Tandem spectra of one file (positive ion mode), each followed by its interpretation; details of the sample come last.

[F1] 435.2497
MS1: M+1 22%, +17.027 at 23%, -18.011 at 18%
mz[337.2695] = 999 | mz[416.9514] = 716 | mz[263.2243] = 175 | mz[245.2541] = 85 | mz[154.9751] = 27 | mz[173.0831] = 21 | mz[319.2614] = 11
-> Ion formula probably C21H40O7P+. This scan alone may not settle the call. Much of the strong signal is not assigned to this ion. Retention 2107 s. Energy setting: 35.

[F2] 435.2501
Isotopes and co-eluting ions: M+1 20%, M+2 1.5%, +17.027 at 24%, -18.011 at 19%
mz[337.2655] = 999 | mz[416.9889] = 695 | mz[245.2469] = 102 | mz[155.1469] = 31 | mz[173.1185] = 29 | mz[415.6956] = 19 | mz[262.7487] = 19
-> Ion formula probably C21H40O7P+. This scan alone may not settle the call. Much of the strong signal is not assigned to this ion. Retention 2108 s. Energy setting: 35.

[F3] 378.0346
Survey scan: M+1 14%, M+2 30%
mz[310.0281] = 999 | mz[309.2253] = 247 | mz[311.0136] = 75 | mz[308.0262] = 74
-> Reads as inorganic or metal-containing ion. This scan alone may not settle the call. Retention 2109 s. Energy setting: 35.

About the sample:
Listed for the study as a whole: Jatropha curcas, blank sample
MS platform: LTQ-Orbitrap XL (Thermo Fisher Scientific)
This injection: organism: Jatropha curcas; dev stage: stage 1 (female flower-buds); isolate: KDRI2022_SE15_JC0001; tissue: fruit
Project: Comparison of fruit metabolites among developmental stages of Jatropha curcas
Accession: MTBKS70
